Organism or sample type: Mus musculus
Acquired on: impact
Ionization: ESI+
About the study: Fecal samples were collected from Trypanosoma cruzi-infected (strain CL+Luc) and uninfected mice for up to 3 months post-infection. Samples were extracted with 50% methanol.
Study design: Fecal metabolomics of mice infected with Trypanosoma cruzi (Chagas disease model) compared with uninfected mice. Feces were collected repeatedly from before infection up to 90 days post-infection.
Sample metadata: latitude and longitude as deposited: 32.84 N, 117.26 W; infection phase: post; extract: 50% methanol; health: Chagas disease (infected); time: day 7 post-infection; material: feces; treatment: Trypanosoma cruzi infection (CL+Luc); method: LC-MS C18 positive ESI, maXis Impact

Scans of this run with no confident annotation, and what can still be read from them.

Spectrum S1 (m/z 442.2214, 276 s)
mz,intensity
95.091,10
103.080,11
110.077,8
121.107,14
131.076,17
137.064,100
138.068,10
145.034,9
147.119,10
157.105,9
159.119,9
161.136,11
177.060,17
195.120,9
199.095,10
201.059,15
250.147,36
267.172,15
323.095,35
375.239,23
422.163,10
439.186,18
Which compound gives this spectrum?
Fragments with one fitting formula: 159.119 C12H15+. No formula scored well. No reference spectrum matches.

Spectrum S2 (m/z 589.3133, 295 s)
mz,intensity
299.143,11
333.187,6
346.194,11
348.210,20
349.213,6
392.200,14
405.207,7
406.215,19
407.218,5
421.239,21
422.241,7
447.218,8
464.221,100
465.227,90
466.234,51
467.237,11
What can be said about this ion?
Formula candidates: C31H45N2O9+ 0.11. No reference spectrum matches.

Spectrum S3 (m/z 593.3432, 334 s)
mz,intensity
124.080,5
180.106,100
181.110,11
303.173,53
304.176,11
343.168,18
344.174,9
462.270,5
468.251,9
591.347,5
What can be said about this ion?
The ion is C33H45N4O6+.

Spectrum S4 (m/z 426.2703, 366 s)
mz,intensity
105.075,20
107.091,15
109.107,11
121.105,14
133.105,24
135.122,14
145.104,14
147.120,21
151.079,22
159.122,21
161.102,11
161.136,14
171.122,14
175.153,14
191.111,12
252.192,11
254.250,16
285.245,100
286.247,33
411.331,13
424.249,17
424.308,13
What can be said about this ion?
Best ion formula, uncertain: C26H36NO4+. This scan alone may not settle the call. Some main peaks are unassigned, so the spectrum may be mixed.

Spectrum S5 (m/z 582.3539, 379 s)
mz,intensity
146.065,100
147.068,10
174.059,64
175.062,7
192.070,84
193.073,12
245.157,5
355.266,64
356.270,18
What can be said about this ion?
Best ion formula, uncertain: C30H50N3O6S+. What was isolated is the M+2 isotope of that ion.

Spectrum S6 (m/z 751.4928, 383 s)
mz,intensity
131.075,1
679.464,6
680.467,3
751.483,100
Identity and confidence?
Best ion formula, uncertain: C36H72NaO14+. Another ion of the same compound would help confirm this.

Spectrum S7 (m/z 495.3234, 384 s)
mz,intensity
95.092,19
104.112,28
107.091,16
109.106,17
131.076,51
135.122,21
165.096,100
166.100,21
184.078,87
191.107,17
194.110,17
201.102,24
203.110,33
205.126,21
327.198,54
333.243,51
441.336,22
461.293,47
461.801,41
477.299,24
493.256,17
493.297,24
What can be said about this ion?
Best ion formula, uncertain: C23H48N2O7P+. Another ion of the same compound would help confirm this.

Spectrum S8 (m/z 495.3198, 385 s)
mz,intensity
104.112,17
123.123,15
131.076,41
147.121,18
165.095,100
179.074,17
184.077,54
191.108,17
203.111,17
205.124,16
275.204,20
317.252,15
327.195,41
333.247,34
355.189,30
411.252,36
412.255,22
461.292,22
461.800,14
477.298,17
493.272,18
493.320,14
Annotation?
Best ion formula, uncertain: C23H48N2O7P+. Another ion of the same compound would help confirm this.
